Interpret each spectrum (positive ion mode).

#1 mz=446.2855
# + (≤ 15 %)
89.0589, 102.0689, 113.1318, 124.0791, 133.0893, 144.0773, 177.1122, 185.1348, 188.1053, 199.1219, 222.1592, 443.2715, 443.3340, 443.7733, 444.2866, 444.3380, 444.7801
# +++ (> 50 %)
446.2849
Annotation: Low-mass fragments fit 113.1318 C8H17+, 89.0589 C4H9O2+. Retention time: 381 s.

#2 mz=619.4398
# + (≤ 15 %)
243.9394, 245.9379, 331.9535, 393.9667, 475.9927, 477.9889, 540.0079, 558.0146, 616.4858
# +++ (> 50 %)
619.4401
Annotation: Tentative composition C31H64NaO10+. This ion alone may not settle the call. Retention time: 391 s.

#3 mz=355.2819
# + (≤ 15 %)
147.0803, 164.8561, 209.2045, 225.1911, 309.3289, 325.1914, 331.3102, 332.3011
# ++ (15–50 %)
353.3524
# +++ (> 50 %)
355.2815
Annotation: Composition C19H40NaO4+; not identified further. This ion alone may not settle the call. Retention time: 396 s.

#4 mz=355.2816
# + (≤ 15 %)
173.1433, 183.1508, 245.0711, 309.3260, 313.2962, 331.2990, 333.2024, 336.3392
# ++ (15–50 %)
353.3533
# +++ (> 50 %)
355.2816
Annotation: Composition C19H40NaO4+; not identified further. This ion alone may not settle the call. Retention time: 395 s.

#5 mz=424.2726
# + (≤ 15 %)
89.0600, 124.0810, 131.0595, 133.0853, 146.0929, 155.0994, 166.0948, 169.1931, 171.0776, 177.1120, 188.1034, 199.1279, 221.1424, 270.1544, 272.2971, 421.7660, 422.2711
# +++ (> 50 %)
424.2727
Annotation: Low-mass fragments fit 131.0595 C8H7N2+, 89.0600 C4H9O2+. Retention time: 381 s.

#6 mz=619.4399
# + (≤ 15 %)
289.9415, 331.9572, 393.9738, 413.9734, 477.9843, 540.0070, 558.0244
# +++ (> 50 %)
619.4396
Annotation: Tentative composition C31H64NaO10+. This ion alone may not settle the call. Retention time: 393 s.

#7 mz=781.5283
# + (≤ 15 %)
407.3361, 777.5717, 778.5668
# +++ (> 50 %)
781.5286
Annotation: Tentative composition C38H78NaO14+. This ion alone may not settle the call. Retention time: 381 s.

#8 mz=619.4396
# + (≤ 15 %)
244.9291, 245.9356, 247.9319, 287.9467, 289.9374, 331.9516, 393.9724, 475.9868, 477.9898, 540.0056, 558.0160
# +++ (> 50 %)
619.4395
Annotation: Tentative composition C31H64NaO10+. This ion alone may not settle the call. Retention time: 390 s.
